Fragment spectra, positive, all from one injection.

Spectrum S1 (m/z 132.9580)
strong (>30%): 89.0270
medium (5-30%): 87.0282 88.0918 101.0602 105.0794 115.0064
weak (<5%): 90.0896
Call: Reads as inorganic or metal-containing ion. A better scan would help confirm this. RT = 0.9 min

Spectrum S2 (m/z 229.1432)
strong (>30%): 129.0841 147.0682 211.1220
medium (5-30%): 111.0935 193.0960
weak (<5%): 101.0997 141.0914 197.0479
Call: The ion is C12H21O4+. A better scan would help confirm this. Some main peaks are unassigned, so the spectrum may be mixed. RT = 0.9 min

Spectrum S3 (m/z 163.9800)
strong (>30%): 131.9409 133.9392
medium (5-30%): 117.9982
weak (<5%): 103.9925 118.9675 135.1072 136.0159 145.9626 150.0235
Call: Reads as inorganic or metal-containing ion. A better scan would help confirm this. RT = 0.9 min

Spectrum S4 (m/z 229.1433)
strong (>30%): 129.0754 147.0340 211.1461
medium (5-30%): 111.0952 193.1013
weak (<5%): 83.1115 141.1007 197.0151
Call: The ion is C12H21O4+. A better scan would help confirm this. Some main peaks are unassigned, so the spectrum may be mixed. RT = 0.9 min

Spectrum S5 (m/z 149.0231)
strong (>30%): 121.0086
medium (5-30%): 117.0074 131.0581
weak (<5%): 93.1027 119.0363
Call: Best ion formula, uncertain: C8H5O3+. A better scan would help confirm this. Some main peaks are unassigned, so the spectrum may be mixed. RT = 0.9 min

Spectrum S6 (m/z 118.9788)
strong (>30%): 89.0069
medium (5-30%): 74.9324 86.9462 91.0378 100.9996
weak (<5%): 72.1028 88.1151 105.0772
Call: Reads as inorganic or metal-containing ion. A better scan would help confirm this. RT = 0.9 min

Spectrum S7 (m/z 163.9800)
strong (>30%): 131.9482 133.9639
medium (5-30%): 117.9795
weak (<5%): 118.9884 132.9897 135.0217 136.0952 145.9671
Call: Reads as inorganic or metal-containing ion. A better scan would help confirm this. RT = 0.9 min

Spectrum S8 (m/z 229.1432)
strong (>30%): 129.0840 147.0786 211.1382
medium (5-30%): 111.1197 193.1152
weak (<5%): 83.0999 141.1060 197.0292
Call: Likely formula C12H20O4 ([M+H]+, ion C12H21O4+). Some main peaks are unassigned, so the spectrum may be mixed. RT = 0.9 min

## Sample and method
Species: Homo sapiens
Mass spectrometer: LTQ Orbitrap Velos (Thermo Scientific)
Material: maternal plasma
Title: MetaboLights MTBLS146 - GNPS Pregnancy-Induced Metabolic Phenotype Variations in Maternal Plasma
